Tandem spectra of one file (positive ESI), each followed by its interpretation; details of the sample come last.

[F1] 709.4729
large [above 33% of base peak] at m/z 709.4707 [precursor].
medium [8-33%] at m/z 89.0602 [C4H9O2+] / 133.0860 / 313.2348 [C16H34NaO4+].
small [below 8%] at m/z 81.0704 [C6H9+] / 83.0861 [C6H11+] / 87.0446 [C4H7O2+] / 91.0587 / 93.0703 [C7H9+] / 95.0163 / 95.0859 [C7H11+] / 97.1016 [C7H13+] / 107.0859 [C8H11+] / 109.1015 [C8H13+] / 125.0962 [C8H13O+] / 145.0679 / 147.0471 / 177.1123 [C8H17O4+] / 184.0732 [C9H12O4+•] / 189.1146 / 191.0730 / 195.0502 [C6H11O7+] / 227.1309 / 285.0085 / 359.0346 / 365.1364 / 366.1393 / 367.1416.
What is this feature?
Ion C34H70NaO13+, likely [M+Na]+ of C34H70O13; structure open. Class: Organooxygen compounds. Another ion of the same compound would help confirm this. Estimated probability 0.85. Retention 318 s.

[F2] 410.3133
large [above 33% of base peak] at m/z 89.0602 [C4H9O2+] / 103.0393 [C4H7O3+] / 133.0860.
medium [8-33%] at m/z 81.0704 [C6H9+] / 85.1017 [C6H13+] / 87.0446 [C4H7O2+] / 95.0859 [C7H11+] / 103.0757 [C5H11O2+] / 173.1536 [C10H21O2+] / 177.1121 [C8H17O4+].
small [below 8%] at m/z 80.0550 / 83.0861 [C6H11+] / 93.0703 [C7H9+] / 97.0652 [C6H9O+] / 97.1017 [C7H13+] / 102.0679 / 107.0870 / 109.1015 [C8H13+] / 115.1119 [C7H15O+] / 117.0913 [C6H13O2+] / 121.0864 [C5H13O3+] / 121.1014 [C9H13+] / 125.0962 [C8H13O+] / 131.0705 [C6H11O3+] / 207.1255 / 239.1489 [C10H23O6+] / 253.1275 [C10H21O7+] / 335.2800 [C18H39O5+].
Annotation?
Tentatively 2-[2-[2-[2-(2-decoxyethoxy)ethoxy]ethoxy]ethoxy]acetic acid, CCCCCCCCCCOCCOCCOCCOCCOCC(=O)O or a related isomer (C20H40O7, [M+NH4]+). Class: Carboxylic acids and derivatives. Estimated probability 0.58. Retention 319 s.
Chance of each structure for C20H40O7 [M+NH4]+: 58% 2-[2-[2-[2-(2-decoxyethoxy)ethoxy]ethoxy]ethoxy]acetic acid, CCCCCCCCCCOCCOCCOCCOCCOCC(=O)O; 42% something else

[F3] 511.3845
large [above 33% of base peak] at m/z 89.0602 [C4H9O2+] / 133.0860.
medium [8-33%] at m/z 85.1017 [C6H13+] / 177.1121 [C8H17O4+].
small [below 8%] at m/z 83.0861 / 87.0446 [C4H7O2+] / 90.0635 / 99.1171 / 117.0912 [C6H13O2+] / 134.0893 / 141.1636 / 185.1898 / 229.2161 [C14H29O2+] / 447.3474 / 467.3575.
Best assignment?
Tentative composition C26H55O9+. Estimated probability 0.64. Retention 319 s.
Chance of each structure for C26H54O9 [M+H]+: 32% CCCCCCCCCCOCCOCCOCCOCCOCCOCCOCCOCCO; 3% CC(C)CCCCCCCOCCOCCOCCOCCOCCOCCOCCOCCO; 65% something else

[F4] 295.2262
large [above 33% of base peak] at m/z 81.0704 [C6H9+] / 93.0703 [C7H9+] / 95.0495 [C6H7O+] / 151.1116 [C10H15O+] / 277.2158 [C18H29O2+].
medium [8-33%] at m/z 79.0548 [C6H7+] / 81.0340 [C5H5O+] / 83.0496 [C5H7O+] / 91.0546 [C7H7+] / 95.0859 [C7H11+] / 97.1015 [C7H13+] / 105.0701 [C8H9+] / 107.0858 [C8H11+] / 109.1014 [C8H13+] / 119.0856 [C9H11+] / 121.1012 [C9H13+] / 123.1169 [C9H15+] / 125.0962 [C8H13O+] / 133.1011 / 135.1167 [C10H15+] / 147.1167 [C11H15+] / 149.1324 [C11H17+] / 161.1323 [C12H17+] / 165.1272 [C11H17O+] / 179.1428 [C12H19O+] / 231.2103 [C17H27+] / 259.2052 [C18H27O+] / 278.2191.
Which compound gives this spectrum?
Tentatively the lipid FA 18:3;O (C18H30O3, [M+H]+). Estimated probability 0.55. Retention 321 s.

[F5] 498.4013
large [above 33% of base peak] at m/z 85.1017 [C6H13+] / 89.0602 [C4H9O2+] / 133.0859.
medium [8-33%] at m/z 177.1120 [C8H17O4+] / 283.1747 [C12H27O7+].
small [below 8%] at m/z 83.0861 / 86.1050 / 87.0445 [C4H7O2+] / 90.0634 / 95.0860 / 97.1016 [C7H13+] / 99.1172 [C7H15+] / 103.0757 [C5H11O2+] / 117.0912 [C6H13O2+] / 125.0961 / 131.0703 / 134.0892 / 195.1224 / 199.2054 [C13H27O+] / 221.1376 / 227.1275 / 229.2160 [C14H29O2+] / 243.2316 [C15H31O2+] / 284.1777 / 327.2007 [C14H31O8+] / 447.3467 / 481.3738 [C25H53O8+] / 482.3785.
What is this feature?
Tentatively CCCCCCCCCCCOCCOCCOCCOCCOCCOCCOCCO or a related isomer (C25H52O8, [M+NH4]+). Class: Organooxygen compounds. Estimated probability 0.54. Retention 322 s.
Chance of each structure for C25H52O8 [M+NH4]+: 54% CCCCCCCCCCCOCCOCCOCCOCCOCCOCCOCCO; 46% something else

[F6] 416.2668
large [above 33% of base peak] at m/z 89.0602 [C4H9O2+] / 133.0859 / 151.0964 [C6H15O4+] / 319.2839 [C18H39O4+].
medium [8-33%] at m/z 85.1017 [C6H13+] / 187.0236 / 320.2873.
small [below 8%] at m/z 87.0445 / 90.0635 / 97.1015 / 99.1171 / 107.0706 [C4H11O3+] / 134.0894 / 141.0181 [C6H5O4+] / 152.0998 / 159.0287 [C6H7O5+] / 169.0130 / 215.0185 / 257.2471 [C16H33O2+] / 271.0810.
What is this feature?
[M+NH4]+ of C18H38O7S; probably 2-[2-(2-dodecoxyethoxy)ethoxy]ethyl hydrogen sulfate, CCCCCCCCCCCCOCCOCCOCCOS(=O)(=O)O or a near isomer. Estimated probability 0.70. Retention 322 s.
Chance of each structure for C18H38O7S [M+NH4]+: 70% 2-[2-(2-dodecoxyethoxy)ethoxy]ethyl hydrogen sulfate, CCCCCCCCCCCCOCCOCCOCCOS(=O)(=O)O; 30% something else

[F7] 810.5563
large [above 33% of base peak] at m/z 89.0602 [C4H9O2+] / 133.0859.
medium [8-33%] at m/z 85.1017 [C6H13+] / 87.0446 [C4H7O2+] / 121.0649 [C8H9O+] / 131.0703 [C6H11O3+] / 147.0803 [C10H11O+] / 177.1121 [C8H17O4+] / 247.2053 [C17H27O+] / 291.2313 [C19H31O2+].
small [below 8%] at m/z 90.0633 / 117.0911 / 134.0893 / 135.0804 [C9H11O+] / 149.0960 [C10H13O+] / 163.1116 / 165.0908 [C10H13O2+] / 175.0967 [C8H15O4+] / 191.1062 / 193.1223 / 221.1372 / 248.2085 / 273.2206 / 292.2347 / 335.2561 / 447.3466 / 793.5304 / 810.5580 [precursor].
What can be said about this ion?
Tentatively CCCCCCCCCc1ccc(OCCOCCOCCOCCOCCOCCOCCOCCOCCOCCOCCOCCOCCO)cc1 or a related isomer (C41H76O14, [M+NH4]+). Class: Phenol ethers. Estimated probability 0.52. Retention 322 s.
Chance of each structure for C41H76O14 [M+NH4]+: 23% CCCCCCCCCc1ccc(OCCOCCOCCOCCOCCOCCOCCOCCOCCOCCOCCOCCOCCO)cc1; 5% CCCCCCC(C)(C)c1ccc(OCCOCCOCCOCCOCCOCCOCCOCCOCCOCCOCCOCCOCCO)cc1; 5% CCC(C)CCC(CC)c1ccc(OCCOCCOCCOCCOCCOCCOCCOCCOCCOCCOCCOCCOCCO)cc1; 3% CCCCCC(C)(CC)c1ccc(OCCOCCOCCOCCOCCOCCOCCOCCOCCOCCOCCOCCOCCO)cc1; 64% something else

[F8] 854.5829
large [above 33% of base peak] at m/z 89.0602 [C4H9O2+] / 133.0859.
medium [8-33%] at m/z 85.1017 [C6H13+] / 87.0446 [C4H7O2+] / 121.0649 [C8H9O+] / 131.0703 [C6H11O3+] / 147.0803 [C10H11O+] / 177.1121 [C8H17O4+] / 247.2054 [C17H27O+] / 291.2314 [C19H31O2+].
small [below 8%] at m/z 90.0634 / 93.0703 / 117.0911 / 134.0892 / 135.0804 / 149.0961 [C10H13O+] / 163.1117 / 165.0909 [C10H13O2+] / 175.0968 [C8H15O4+] / 191.1064 / 193.1222 / 221.1375 / 248.2088 / 273.2207 / 292.2349 / 335.2580 / 447.3463 / 854.5834 [precursor].
Best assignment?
Tentatively CCCCCCCCCc1ccc(OCCOCCOCCOCCOCCOCCOCCOCCOCCOCCOCCOCCOCCOCCO)cc1 or a related isomer (C43H80O15, [M+NH4]+). Class: Phenol ethers. Estimated probability 0.52. Retention 323 s.
Chance of each structure for C43H80O15 [M+NH4]+: 33% CCCCCCCCCc1ccc(OCCOCCOCCOCCOCCOCCOCCOCCOCCOCCOCCOCCOCCOCCO)cc1; 6% CCC(C)CCC(CC)c1ccc(OCCOCCOCCOCCOCCOCCOCCOCCOCCOCCOCCOCCOCCOCCO)cc1; 4% CCCCCCC(C)(C)c1ccc(OCCOCCOCCOCCOCCOCCOCCOCCOCCOCCOCCOCCOCCOCCO)cc1; 57% something else

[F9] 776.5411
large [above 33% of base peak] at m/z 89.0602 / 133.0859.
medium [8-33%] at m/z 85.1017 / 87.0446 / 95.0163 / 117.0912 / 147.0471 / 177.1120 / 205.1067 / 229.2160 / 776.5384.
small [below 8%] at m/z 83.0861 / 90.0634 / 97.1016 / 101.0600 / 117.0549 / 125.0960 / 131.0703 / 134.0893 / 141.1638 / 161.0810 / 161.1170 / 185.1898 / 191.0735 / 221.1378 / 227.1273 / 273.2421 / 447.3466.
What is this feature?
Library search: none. Formula: undetermined. By mass alone: 117.0912 C6H13O2+, 89.0602 C4H9O2+, 87.0446 C4H7O2+, 85.1017 C6H13+. Retention 323 s.

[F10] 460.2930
large [above 33% of base peak] at m/z 89.0602 [C4H9O2+] / 133.0859 / 195.1226 [C8H19O5+] / 363.3100 [C20H43O5+].
medium [8-33%] at m/z 85.1017 [C6H13+] / 177.1120 [C8H17O4+] / 364.3134.
small [below 8%] at m/z 90.0635 / 97.1016 / 99.1172 / 107.0705 [C4H11O3+] / 111.1171 / 134.0892 / 151.0964 [C6H15O4+] / 196.1258 / 257.2472 [C16H33O2+] / 365.3155.
Identity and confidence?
[M+NH4]+ of C20H42O8S; probably CCCCCCCCCCCCOCCOCCOCCOCCOS(=O)(=O)O or a near isomer. Class: Organic sulfuric acids and derivatives. Estimated probability 0.75. Retention 323 s.
Chance of each structure for C20H42O8S [M+NH4]+: 75% CCCCCCCCCCCCOCCOCCOCCOCCOS(=O)(=O)O; 25% something else

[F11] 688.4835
large [above 33% of base peak] at m/z 85.1017 [C6H13+] / 89.0602 [C4H9O2+] / 133.0859.
medium [8-33%] at m/z 87.0445 [C4H7O2+] / 117.0912 [C6H13O2+] / 177.1120 [C8H17O4+] / 205.1069 [C9H17O5+] / 229.2161 [C14H29O2+] / 688.4833 [precursor].
small [below 8%] at m/z 83.0861 [C6H11+] / 86.1050 / 90.0634 / 95.0162 / 97.1015 / 99.1173 [C7H15+] / 109.1016 / 117.0548 [C5H9O3+] / 131.0703 / 134.0895 / 141.1635 [C10H21+] / 147.0471 / 161.0808 [C7H13O4+] / 161.1171 / 185.1897 [C12H25O+] / 221.1379 / 249.1321 / 273.2420 [C16H33O3+] / 447.3464.
Which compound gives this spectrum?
Ion C33H70NO13+, likely [M+NH4]+ of C33H66O13; structure open. Estimated probability 0.77. Retention 323 s.
Chance of each structure for C33H66O13 [M+NH4]+: 34% CCCCCCCCCCOCCOCCOCCOCCOCCOCCOCCOCCOCCOCCOCCC(=O)O; 13% CCCCCCCCCCOCCOCCOCCOCCOCCOCCOCCOCCOCCOCCOCC(=O)OC; 53% something else

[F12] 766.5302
large [above 33% of base peak] at m/z 89.0602 [C4H9O2+] / 133.0860.
medium [8-33%] at m/z 85.1017 [C6H13+] / 87.0446 [C4H7O2+] / 121.0649 [C8H9O+] / 131.0703 [C6H11O3+] / 147.0803 [C10H11O+] / 177.1121 [C8H17O4+] / 247.2053 [C17H27O+] / 291.2314 [C19H31O2+].
small [below 8%] at m/z 90.0635 / 117.0912 / 134.0893 / 135.0805 / 149.0960 [C10H13O+] / 163.1117 / 165.0909 [C10H13O2+] / 175.0968 [C8H15O4+] / 191.1064 / 193.1222 / 211.1328 / 221.1377 [C10H21O5+] / 248.2088 / 273.2209 / 292.2347 / 335.2575 [C21H35O3+] / 749.5052 [C39H73O13+] / 766.5311 [precursor].
Best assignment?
Tentatively CCCCCCCCCc1ccc(OCCOCCOCCOCCOCCOCCOCCOCCOCCOCCOCCOCCO)cc1 or a related isomer (C39H72O13, [M+NH4]+). Estimated probability 0.52. Retention 323 s.
Chance of each structure for C39H72O13 [M+NH4]+: 33% CCCCCCCCCc1ccc(OCCOCCOCCOCCOCCOCCOCCOCCOCCOCCOCCOCCO)cc1; 4% CCCCCCC(C)(C)c1ccc(OCCOCCOCCOCCOCCOCCOCCOCCOCCOCCOCCOCCO)cc1; 63% something else

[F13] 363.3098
large [above 33% of base peak] at m/z 89.0602 / 133.0859.
medium [8-33%] at m/z 85.1017 [C6H13+] / 195.1225 [C8H19O5+] / 345.2057.
small [below 8%] at m/z 85.0652 / 87.0444 / 90.0635 / 95.0859 / 97.1016 / 107.0706 [C4H11O3+] / 134.0893 / 151.0965 [C6H15O4+] / 177.1120 / 196.1263 / 227.2005 / 239.0908 / 243.1373 / 259.1326 / 261.1481 / 271.1327 / 277.1432 / 289.1428 / 295.1535 / 327.1956 / 346.2091 / 363.3097 [precursor].
Which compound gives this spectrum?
Tentatively 3,6,9,12-Tetraoxatetracosan-1-ol, CCCCCCCCCCCCOCCOCCOCCOCCO or a related isomer (C20H42O5, [M+H]+). Class: Organooxygen compounds. Estimated probability 0.56. Retention 324 s.
Chance of each structure for C20H42O5 [M+H]+: 29% 3,6,9,12-Tetraoxatetracosan-1-ol, CCCCCCCCCCCCOCCOCCOCCOCCO; 3% 2-[2-[2-[2-(3-methylundecoxy)ethoxy]ethoxy]ethoxy]ethanol, CCCCCCCCC(C)CCOCCOCCOCCOCCO; 68% something else

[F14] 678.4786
large [above 33% of base peak] at m/z 89.0602 [C4H9O2+] / 133.0859.
medium [8-33%] at m/z 85.1017 [C6H13+] / 87.0445 [C4H7O2+] / 121.0649 [C8H9O+] / 131.0703 [C6H11O3+] / 147.0802 [C10H11O+] / 165.0909 [C10H13O2+] / 177.1121 [C8H17O4+] / 247.2053 [C17H27O+] / 291.2313 [C19H31O2+].
small [below 8%] at m/z 90.0634 / 134.0892 / 135.0804 / 149.0960 [C10H13O+] / 163.1116 [C11H15O+] / 175.0967 [C8H15O4+] / 184.0728 / 191.1066 / 209.1171 / 221.1376 [C10H21O5+] / 248.2085 / 273.2207 / 292.2347 / 335.2576 [C21H35O3+] / 661.4512 [C35H65O11+] / 662.4548 / 678.4809 [precursor].
What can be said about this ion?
Tentatively CCCCCCCCCc1ccc(OCCOCCOCCOCCOCCOCCOCCOCCOCCOCCO)cc1 or a related isomer (C35H64O11, [M+NH4]+). Class: Phenol ethers. Estimated probability 0.52. Retention 324 s.
Chance of each structure for C35H64O11 [M+NH4]+: 18% CCCCCCCCCc1ccc(OCCOCCOCCOCCOCCOCCOCCOCCOCCOCCO)cc1; 14% CCCCCCC(C)(C)c1ccc(OCCOCCOCCOCCOCCOCCOCCOCCOCCOCCO)cc1; 6% CC(C)CC(C)CC(C)c1ccc(OCCOCCOCCOCCOCCOCCOCCOCCOCCOCCO)cc1; 62% something else

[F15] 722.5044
large [above 33% of base peak] at m/z 89.0602 [C4H9O2+] / 133.0859.
medium [8-33%] at m/z 85.1017 [C6H13+] / 87.0445 [C4H7O2+] / 121.0649 [C8H9O+] / 131.0703 [C6H11O3+] / 147.0802 [C10H11O+] / 165.0909 [C10H13O2+] / 177.1120 [C8H17O4+] / 247.2053 [C17H27O+] / 291.2313 [C19H31O2+].
small [below 8%] at m/z 90.0634 / 134.0892 / 135.0803 / 149.0959 [C10H13O+] / 163.1116 / 175.0964 [C8H15O4+] / 184.0732 / 191.1064 [C12H15O2+] / 209.1169 / 221.1376 [C10H21O5+] / 248.2086 / 273.2207 / 292.2347 / 335.2574 [C21H35O3+] / 705.4778 [C37H69O12+] / 706.4821 / 722.5062 [precursor].
Identity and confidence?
Tentatively CCCCCCCCCc1ccc(OCCOCCOCCOCCOCCOCCOCCOCCOCCOCCOCCO)cc1 or a related isomer (C37H68O12, [M+NH4]+). Class: Phenol ethers. Estimated probability 0.52. Retention 324 s.
Chance of each structure for C37H68O12 [M+NH4]+: 37% CCCCCCCCCc1ccc(OCCOCCOCCOCCOCCOCCOCCOCCOCCOCCOCCO)cc1; 11% CCCCCCC(C)(C)c1ccc(OCCOCCOCCOCCOCCOCCOCCOCCOCCOCCOCCO)cc1; 6% CCC(C)CCC(CC)c1ccc(OCCOCCOCCOCCOCCOCCOCCOCCOCCOCCOCCO)cc1; 46% something else

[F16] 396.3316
large [above 33% of base peak] at m/z 89.0602 [C4H9O2+] / 133.0860.
medium [8-33%] at m/z 85.1017 [C6H13+] / 177.1121 [C8H17O4+] / 239.1486 [C10H23O6+] / 379.3050 [C20H43O6+].
small [below 8%] at m/z 83.0861 / 87.0445 / 90.0635 / 99.1173 / 117.0912 / 134.0893 / 141.1636 / 151.0964 [C6H15O4+] / 185.1901 / 195.1225 / 227.2004 / 228.2039 / 229.2170 / 240.1521 / 273.2415 / 380.3089.
Identity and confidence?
Tentatively 2-[2-[2-[2-(2-decoxyethoxy)ethoxy]ethoxy]ethoxy]ethanol, CCCCCCCCCCOCCOCCOCCOCCOCCO or a related isomer (C20H42O6, [M+NH4]+). Class: Organooxygen compounds. Estimated probability 0.52. Retention 325 s.
Chance of each structure for C20H42O6 [M+NH4]+: 39% 2-[2-[2-[2-(2-decoxyethoxy)ethoxy]ethoxy]ethoxy]ethanol, CCCCCCCCCCOCCOCCOCCOCCOCCO; 6% CCCCC(C)CCCCOCCOCCOCCOCCOCCO; 5% CCCCCCC(C)CCOCCOCCOCCOCCOCCO; 4% CC(C)CCCCCCCOCCOCCOCCOCCOCCO; 4% CCCCCC(C)CCCOCCOCCOCCOCCOCCO; 42% something else

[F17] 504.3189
large [above 33% of base peak] at m/z 89.0602 [C4H9O2+] / 133.0860 / 407.3363 [C22H47O6+].
medium [8-33%] at m/z 85.1017 [C6H13+] / 177.1120 [C8H17O4+] / 239.1487 [C10H23O6+] / 408.3397.
small [below 8%] at m/z 83.0860 / 87.0445 / 90.0635 / 97.1016 / 99.1172 / 111.1170 / 117.0913 / 134.0893 / 151.0963 [C6H15O4+] / 195.1225 / 221.1380 / 240.1520 / 257.2471 [C16H33O2+] / 301.2729 / 409.3418 / 424.3628.
Annotation?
[M+NH4]+ of C22H46O9S; probably C12-alkyl-5-ethoxy-sulfate, CCCCCCCCCCCCOCCOCCOCCOCCOCCOS(=O)(=O)O or a near isomer. Estimated probability 0.74. Retention 325 s.
Chance of each structure for C22H46O9S [M+NH4]+: 74% C12-alkyl-5-ethoxy-sulfate, CCCCCCCCCCCCOCCOCCOCCOCCOCCOS(=O)(=O)O; 26% something else

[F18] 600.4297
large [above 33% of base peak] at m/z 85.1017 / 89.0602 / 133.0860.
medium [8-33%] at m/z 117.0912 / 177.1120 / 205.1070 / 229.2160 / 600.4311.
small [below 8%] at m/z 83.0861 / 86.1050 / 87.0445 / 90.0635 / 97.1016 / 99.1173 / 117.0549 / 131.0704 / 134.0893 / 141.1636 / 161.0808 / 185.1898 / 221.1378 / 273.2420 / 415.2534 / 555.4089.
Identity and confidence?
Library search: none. Formula: undetermined. By mass alone: 117.0912 C6H13O2+, 89.0602 C4H9O2+, 87.0445 C4H7O2+, 85.1017 C6H13+. Retention 325 s.

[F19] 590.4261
large [above 33% of base peak] at m/z 89.0602 / 133.0860.
medium [8-33%] at m/z 85.1017 [C6H13+] / 87.0446 [C4H7O2+] / 121.0649 [C8H9O+] / 165.0909 [C10H13O2+] / 177.1121 / 247.2054 [C17H27O+] / 291.2314 [C19H31O2+] / 495.3887 [C26H55O8+] / 573.3998 [C31H57O9+].
small [below 8%] at m/z 90.0635 / 131.0704 [C6H11O3+] / 134.0893 / 147.0804 [C10H11O+] / 149.0961 / 163.1115 / 209.1171 [C12H17O3+] / 221.1380 / 248.2087 / 257.2473 / 292.2348 / 327.2010 / 335.2577 / 447.2586 [C22H39O9+] / 512.4152 / 574.4019 / 590.4261 [precursor].
Annotation?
Tentatively CCCCCCCCCc1ccc(OCCOCCOCCOCCOCCOCCOCCOCCO)cc1 or a related isomer (C31H56O9, [M+NH4]+). Class: Phenol ethers. Estimated probability 0.51. Retention 326 s.
Chance of each structure for C31H56O9 [M+NH4]+: 34% CCCCCCCCCc1ccc(OCCOCCOCCOCCOCCOCCOCCOCCO)cc1; 7% CCCCCCCCCc1ccccc1OCCOCCOCCOCCOCCOCCOCCOCCO; 4% CCCCCCC(C)(C)c1ccc(OCCOCCOCCOCCOCCOCCOCCOCCO)cc1; 55% something else

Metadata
Source given for the study: environmental samples
MS platform: Q-Exactive
Preparation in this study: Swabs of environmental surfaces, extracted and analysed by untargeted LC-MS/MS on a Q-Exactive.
Material: environmental swab
Setting: human habitat
Title: MS Human Habitat Group 2
